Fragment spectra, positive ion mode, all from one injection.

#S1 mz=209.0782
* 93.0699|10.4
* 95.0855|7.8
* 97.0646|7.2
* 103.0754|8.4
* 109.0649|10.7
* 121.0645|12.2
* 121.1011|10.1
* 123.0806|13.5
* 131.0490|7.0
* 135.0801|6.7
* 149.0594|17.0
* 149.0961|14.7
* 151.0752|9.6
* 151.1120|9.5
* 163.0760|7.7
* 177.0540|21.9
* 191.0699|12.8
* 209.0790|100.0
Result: Likely formula C9H14O4 ([M+Na]+, ion C9H14NaO4+). Another ion of the same compound would help confirm this. tR 39 s.
Annotated peaks: 93.0699 = C7H9+ (C2H5NaO4 lost) | 95.0855 = C7H11+ (C2H3NaO4 lost) | 97.0646 = C6H9O+ (C3H5NaO3 lost) | 103.0754 = C5H11O2+ (C4H3NaO2 lost) | 109.0649 = C7H9O+ (C2H5NaO3 lost) | 121.0645 = C8H9O+ (CH5NaO3 lost) | 123.0806 = C8H11O+ (CH3NaO3 lost) | 131.0490 = C9H7O+ (H7NaO3 lost) | 135.0801 = C9H11O+ (H3NaO3 lost) | 149.0594 = C9H9O2+ (H5NaO2 lost) | 151.0752 = C9H11O2+ (H3NaO2 lost) | 209.0790 = C9H14NaO4+ precursor

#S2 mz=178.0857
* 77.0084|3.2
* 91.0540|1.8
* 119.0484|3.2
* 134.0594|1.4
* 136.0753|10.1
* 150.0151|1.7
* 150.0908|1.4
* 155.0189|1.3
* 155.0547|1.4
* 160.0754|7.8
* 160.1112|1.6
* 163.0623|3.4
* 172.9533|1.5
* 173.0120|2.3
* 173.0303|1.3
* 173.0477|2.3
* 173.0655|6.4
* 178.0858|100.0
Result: Likely formula C10H11NO2 ([M+H]+, ion C10H12NO2+). tR 41 s.
Annotated peaks: 91.0540 = C7H7+ (C3H5NO2 lost) | 119.0484 = C8H7O+ (C2H5NO lost) | 134.0594 = C8H8NO+ (C2H4O lost) | 136.0753 = C8H10NO+ (C2H2O lost) | 150.0908 = C9H12NO+ (CO lost) | 160.0754 = C10H10NO+ (H2O lost) | 163.0623 = C9H9NO2+• | 178.0858 = C10H12NO2+ precursor

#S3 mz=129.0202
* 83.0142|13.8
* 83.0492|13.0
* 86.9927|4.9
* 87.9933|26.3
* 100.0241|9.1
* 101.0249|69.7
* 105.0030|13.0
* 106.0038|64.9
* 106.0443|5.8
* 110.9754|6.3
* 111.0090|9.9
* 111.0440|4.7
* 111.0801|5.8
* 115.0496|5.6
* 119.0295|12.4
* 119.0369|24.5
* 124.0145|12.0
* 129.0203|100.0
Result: Losses from the precursor: H2O to 111.0090, CO to 101.0249, CH2O2 to 83.0142. tR 43 s.

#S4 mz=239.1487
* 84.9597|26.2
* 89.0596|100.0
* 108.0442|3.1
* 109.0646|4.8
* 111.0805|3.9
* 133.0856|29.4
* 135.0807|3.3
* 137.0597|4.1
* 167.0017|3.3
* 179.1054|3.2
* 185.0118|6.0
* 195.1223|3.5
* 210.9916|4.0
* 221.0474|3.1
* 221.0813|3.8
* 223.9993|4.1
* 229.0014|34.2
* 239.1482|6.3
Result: Likely pentaethylene glycol, OCCOCCOCCOCCOCCO or a close isomer (C10H22O6, [M+H]+). tR 44 s.
Ranked candidates for C10H22O6 [M+H]+: pentaethylene glycol, OCCOCCOCCOCCOCCO, p=0.43 | something else, p=0.57
Annotated peaks: 89.0596 = C4H9O2+ (C6H14O4 lost) | 109.0646 = C7H9O+ (C3H14O5 lost) | 133.0856 = C6H13O3+ (C4H10O3 lost) | 137.0597 = C8H9O2+ (C2H14O4 lost) | 239.1482 = C10H23O6+ precursor

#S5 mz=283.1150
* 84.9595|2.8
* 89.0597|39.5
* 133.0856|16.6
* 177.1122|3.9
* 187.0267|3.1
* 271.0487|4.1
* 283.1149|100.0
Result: Ion formula probably C12H20NaO6+. A better scan would help confirm this. tR 47 s.
Annotated peaks: 89.0597 = C4H9O2+ (C8H11NaO4 lost) | 133.0856 = C6H13O3+ (C6H7NaO3 lost) | 177.1122 = C8H17O4+ (C4H3NaO2 lost) | 283.1149 = C12H20NaO6+ precursor

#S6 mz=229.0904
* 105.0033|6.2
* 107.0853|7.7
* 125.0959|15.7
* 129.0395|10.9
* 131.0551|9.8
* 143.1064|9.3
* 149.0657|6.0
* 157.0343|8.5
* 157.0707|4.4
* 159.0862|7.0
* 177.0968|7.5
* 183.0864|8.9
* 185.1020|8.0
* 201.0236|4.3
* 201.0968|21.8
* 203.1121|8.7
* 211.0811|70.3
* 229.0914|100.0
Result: Losses from the precursor: H2O to 211.0811. Small ions: 143.1064 C8H15O2+, 125.0959 C8H13O+, 107.0853 C8H11+. tR 49 s.

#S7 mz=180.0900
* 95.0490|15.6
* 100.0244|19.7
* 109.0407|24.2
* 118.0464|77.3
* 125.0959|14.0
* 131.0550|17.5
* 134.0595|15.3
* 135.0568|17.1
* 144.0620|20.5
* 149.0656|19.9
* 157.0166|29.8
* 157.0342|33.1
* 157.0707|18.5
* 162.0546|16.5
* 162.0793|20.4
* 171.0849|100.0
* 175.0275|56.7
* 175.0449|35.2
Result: Losses from the precursor: H2O to 162.0793. tR 49 s.

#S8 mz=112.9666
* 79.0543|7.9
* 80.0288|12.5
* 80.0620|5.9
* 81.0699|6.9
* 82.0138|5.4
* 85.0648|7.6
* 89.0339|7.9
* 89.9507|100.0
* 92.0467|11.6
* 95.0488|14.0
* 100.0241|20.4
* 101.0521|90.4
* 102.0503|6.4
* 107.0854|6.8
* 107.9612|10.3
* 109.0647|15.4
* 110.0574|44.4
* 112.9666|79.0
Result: No confident match or formula. tR 50 s.

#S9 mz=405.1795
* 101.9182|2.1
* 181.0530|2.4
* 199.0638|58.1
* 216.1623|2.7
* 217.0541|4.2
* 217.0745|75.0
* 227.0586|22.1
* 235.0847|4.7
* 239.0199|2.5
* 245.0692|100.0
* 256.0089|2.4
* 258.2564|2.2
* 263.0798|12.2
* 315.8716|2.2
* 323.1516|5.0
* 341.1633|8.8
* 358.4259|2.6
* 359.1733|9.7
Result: Ranked ion formulas (unconfirmed): C16H29N4O6S+ (score 0.36, explains 84%). tR 52 s.

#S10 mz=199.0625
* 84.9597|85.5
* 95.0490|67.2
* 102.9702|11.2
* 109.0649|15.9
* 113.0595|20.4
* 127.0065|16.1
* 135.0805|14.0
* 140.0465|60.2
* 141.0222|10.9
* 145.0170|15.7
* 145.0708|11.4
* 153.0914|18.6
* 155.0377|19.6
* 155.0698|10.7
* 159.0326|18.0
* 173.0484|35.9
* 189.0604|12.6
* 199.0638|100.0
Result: Small ions: 135.0805 C9H11O+, 109.0649 C7H9O+, 95.0490 C6H7O+. tR 52 s.

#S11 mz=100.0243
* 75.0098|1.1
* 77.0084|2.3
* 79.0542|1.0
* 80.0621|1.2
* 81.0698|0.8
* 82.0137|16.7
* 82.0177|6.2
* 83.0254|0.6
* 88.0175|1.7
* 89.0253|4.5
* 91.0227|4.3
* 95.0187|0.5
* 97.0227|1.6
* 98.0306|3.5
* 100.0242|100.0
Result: Losses from the precursor: H2O to 82.0137. tR 53 s.

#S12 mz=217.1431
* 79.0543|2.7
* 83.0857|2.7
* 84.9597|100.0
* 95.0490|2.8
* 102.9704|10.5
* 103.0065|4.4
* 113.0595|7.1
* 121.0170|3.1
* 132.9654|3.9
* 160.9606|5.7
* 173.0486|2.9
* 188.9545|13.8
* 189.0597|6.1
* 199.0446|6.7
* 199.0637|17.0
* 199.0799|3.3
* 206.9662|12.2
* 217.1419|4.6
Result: Ion formula probably C11H21O4+. A better scan would help confirm this. Some main peaks are unassigned, so the spectrum may be mixed. tR 57 s.

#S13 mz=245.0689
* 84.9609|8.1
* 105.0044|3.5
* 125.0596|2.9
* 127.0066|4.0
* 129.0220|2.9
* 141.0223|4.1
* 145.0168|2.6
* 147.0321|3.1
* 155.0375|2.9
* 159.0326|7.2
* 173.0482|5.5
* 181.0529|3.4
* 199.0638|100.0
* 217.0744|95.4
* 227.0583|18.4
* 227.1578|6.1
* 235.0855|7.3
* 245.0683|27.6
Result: Likely metal adduct ion. tR 58 s.

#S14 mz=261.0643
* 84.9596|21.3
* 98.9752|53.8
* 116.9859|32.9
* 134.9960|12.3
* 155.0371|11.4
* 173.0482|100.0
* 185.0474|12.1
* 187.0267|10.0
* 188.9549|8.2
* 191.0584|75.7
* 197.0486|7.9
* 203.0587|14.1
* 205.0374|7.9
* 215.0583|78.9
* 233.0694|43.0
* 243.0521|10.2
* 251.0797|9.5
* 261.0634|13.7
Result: Losses from the precursor: CO to 233.0694, CH2O2 to 215.0583. tR 59 s.

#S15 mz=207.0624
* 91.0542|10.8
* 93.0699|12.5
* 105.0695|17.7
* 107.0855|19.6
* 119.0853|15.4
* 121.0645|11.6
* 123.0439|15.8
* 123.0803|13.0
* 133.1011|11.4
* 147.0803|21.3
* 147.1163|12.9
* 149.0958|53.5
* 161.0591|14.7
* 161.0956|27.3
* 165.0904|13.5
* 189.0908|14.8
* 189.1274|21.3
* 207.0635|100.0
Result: Ion formula probably C9H12NaO4+. Another ion of the same compound would help confirm this. tR 60 s.

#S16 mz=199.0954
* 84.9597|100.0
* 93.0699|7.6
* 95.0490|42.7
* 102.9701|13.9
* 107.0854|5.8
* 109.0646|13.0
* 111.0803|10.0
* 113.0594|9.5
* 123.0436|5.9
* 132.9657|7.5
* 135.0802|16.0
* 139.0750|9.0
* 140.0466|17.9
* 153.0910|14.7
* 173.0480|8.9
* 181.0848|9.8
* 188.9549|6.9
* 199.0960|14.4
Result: Ion formula probably C10H15O4+. A better scan would help confirm this. tR 61 s.
Ranked candidates for C10H14O4 [M+H]+: 1-(2-methyl-5-oxooxolan-2-yl)pentane-1,4-dione, CC(=O)CCC(=O)C1(C)CCC(=O)O1, p=0.08 | 2-[5-oxo-2-(3-oxobutyl)oxolan-2-yl]acetaldehyde, CC(=O)CCC1(CC=O)CCC(=O)O1, p=0.03 | something else, p=0.89
Annotated peaks: 93.0699 = C7H9+ (C3H6O4 lost) | 95.0490 = C6H7O+ (C4H8O3 lost) | 107.0854 = C8H11+ (C2H4O4 lost) | 109.0646 = C7H9O+ (C3H6O3 lost) | 111.0803 = C7H11O+ (C3H4O3 lost) | 113.0594 = C6H9O2+ (C4H6O2 lost) | 123.0436 = C7H7O2+ (C3H8O2 lost) | 135.0802 = C9H11O+ (CH2O2 + H2O lost) | 139.0750 = C8H11O2+ (C2H4O2 lost) | 140.0466 = C7H8O3+• | 153.0910 = C9H13O2+ (CH2O2 lost) | 181.0848 = C10H13O3+ (H2O lost) | 199.0960 = C10H15O4+ precursor

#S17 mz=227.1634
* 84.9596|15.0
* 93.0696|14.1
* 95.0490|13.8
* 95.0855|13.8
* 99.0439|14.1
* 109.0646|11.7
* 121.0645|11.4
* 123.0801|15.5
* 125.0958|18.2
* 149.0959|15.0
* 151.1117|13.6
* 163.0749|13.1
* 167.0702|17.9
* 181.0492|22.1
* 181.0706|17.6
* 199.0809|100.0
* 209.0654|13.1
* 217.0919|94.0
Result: Composition C13H23O3+; not identified further. A better scan would help confirm this. Some main peaks are unassigned, so the spectrum may be mixed. tR 62 s.

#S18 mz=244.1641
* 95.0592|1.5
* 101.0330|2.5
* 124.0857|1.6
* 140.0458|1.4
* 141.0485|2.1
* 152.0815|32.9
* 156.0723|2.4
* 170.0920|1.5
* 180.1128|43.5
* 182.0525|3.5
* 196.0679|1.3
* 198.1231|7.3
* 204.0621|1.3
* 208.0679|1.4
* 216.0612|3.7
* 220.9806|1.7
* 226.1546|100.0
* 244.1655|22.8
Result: Ion formula probably C11H22N3O3+. tR 65 s.
Annotated peaks: 180.1128 = C9H14N3O+ (C2H8O2 lost) | 198.1231 = C9H16N3O2+ (C2H6O lost) | 226.1546 = C11H20N3O2+ (H2O lost) | 244.1655 = C11H22N3O3+ precursor

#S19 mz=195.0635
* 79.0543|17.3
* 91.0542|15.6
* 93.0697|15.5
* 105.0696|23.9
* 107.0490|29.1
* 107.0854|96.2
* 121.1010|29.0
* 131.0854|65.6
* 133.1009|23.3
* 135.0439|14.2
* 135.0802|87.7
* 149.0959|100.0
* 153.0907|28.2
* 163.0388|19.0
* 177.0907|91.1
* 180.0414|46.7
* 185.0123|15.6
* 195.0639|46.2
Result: Ion formula probably C8H12NaO4+. Some main peaks are unassigned, so the spectrum may be mixed. tR 69 s.

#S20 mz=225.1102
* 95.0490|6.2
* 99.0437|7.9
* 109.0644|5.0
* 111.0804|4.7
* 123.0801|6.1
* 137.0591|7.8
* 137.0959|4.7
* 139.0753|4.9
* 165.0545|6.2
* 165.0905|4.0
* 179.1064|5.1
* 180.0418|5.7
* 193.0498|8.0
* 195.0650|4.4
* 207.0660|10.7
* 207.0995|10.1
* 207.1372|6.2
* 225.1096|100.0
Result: Ion formula probably C10H18NaO4+. A better scan would help confirm this. tR 69 s.
Annotated peaks: 95.0490 = C6H7O+ (C4H11NaO3 lost) | 99.0437 = C5H7O2+ (C5H11NaO2 lost) | 109.0644 = C7H9O+ (C3H9NaO3 lost) | 111.0804 = C7H11O+ (C3H7NaO3 lost) | 123.0801 = C8H11O+ (C2H7NaO3 lost) | 137.0591 = C8H9O2+ (C2H9NaO2 lost) | 137.0959 = C9H13O+ (CH5NaO3 lost) | 139.0753 = C8H11O2+ (C2H7NaO2 lost) | 165.0905 = C10H13O2+ (H5NaO2 lost) | 207.0995 = C10H16NaO3+ (H2O lost) | 225.1096 = C10H18NaO4+ precursor

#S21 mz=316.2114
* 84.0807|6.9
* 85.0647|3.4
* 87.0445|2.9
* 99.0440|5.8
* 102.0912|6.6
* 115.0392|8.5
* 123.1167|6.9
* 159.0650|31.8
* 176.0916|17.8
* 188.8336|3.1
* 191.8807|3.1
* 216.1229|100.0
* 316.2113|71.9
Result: [M+H]+ of C16H29NO5; best candidate, uncertain: COC(=O)CCC(=O)OCCN1C(C)(C)CC(O)CC1(C)C. tR 70 s.
Ranked candidates for C16H29NO5 [M+H]+: COC(=O)CCC(=O)OCCN1C(C)(C)CC(O)CC1(C)C, p=0.65 | C=C(CC(=O)OC)OOCCN1C(C)(C)CC(O)CC1(C)C, p=0.06 | COC(=O)CCC(=O)OCCN1C(C)(C)CCC(O)C1(C)C, p=0.03 | something else, p=0.26
Annotated peaks: 84.0807 = C5H10N+ | 99.0440 = C5H7O2+ | 102.0912 = C5H12NO+ | 115.0392 = C5H7O3+ | 123.1167 = C9H15+ (C7H15NO5 lost) | 159.0650 = C7H11O4+ (C9H19NO lost) | 176.0916 = C7H14NO4+ (C9H16O lost) | 216.1229 = C10H18NO4+ (C6H12O lost) | 316.2113 = C16H30NO5+ precursor

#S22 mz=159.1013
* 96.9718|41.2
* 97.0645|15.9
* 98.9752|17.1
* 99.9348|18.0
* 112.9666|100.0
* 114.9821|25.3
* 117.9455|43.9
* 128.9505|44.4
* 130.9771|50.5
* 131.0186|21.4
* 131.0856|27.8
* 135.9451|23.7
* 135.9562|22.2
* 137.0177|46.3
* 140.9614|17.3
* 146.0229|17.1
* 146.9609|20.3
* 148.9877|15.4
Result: Likely formula C8H14O3 ([M+H]+, ion C8H15O3+). Some main peaks are unassigned, so the spectrum may be mixed. tR 70 s.

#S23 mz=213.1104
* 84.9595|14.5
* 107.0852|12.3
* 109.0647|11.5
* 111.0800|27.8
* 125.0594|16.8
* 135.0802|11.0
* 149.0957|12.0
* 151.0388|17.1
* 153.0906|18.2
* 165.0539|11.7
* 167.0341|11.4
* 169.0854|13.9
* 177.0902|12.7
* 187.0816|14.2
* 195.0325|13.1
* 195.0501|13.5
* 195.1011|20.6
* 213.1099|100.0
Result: Losses from the precursor: H2O to 195.1011, 2 H2O to 177.0902, C2H4O2 to 153.0906, CH2O2 + H2O to 149.0957. Small ions: 149.0957 C10H13O+, 135.0802 C9H11O+, 125.0594 C7H9O2+, 111.0800 C7H11O+, 109.0647 C7H9O+, 107.0852 C8H11+. tR 70 s.

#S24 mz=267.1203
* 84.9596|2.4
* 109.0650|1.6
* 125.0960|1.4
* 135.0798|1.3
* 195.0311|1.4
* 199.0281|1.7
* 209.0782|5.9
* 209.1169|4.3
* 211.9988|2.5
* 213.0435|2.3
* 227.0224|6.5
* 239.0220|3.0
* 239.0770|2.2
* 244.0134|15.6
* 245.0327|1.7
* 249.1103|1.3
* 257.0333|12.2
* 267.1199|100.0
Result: Ion formula probably C12H20NaO5+. Another ion of the same compound would help confirm this. tR 74 s.

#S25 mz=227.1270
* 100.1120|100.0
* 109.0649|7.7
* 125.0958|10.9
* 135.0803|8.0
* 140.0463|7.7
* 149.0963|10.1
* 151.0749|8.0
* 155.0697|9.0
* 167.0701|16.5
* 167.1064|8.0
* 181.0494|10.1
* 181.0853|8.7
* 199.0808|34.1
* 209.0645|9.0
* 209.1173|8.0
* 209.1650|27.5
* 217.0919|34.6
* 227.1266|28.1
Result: Likely formula C12H18O4 ([M+H]+, ion C12H19O4+). Some main peaks are unassigned, so the spectrum may be mixed. tR 80 s.

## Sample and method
Species named by the depositors: Homo sapiens
Instrument: Q Exactive
Setting: house
Material: surface swab
Extract: ethanol
Title: Homechem LCMS data
Tags: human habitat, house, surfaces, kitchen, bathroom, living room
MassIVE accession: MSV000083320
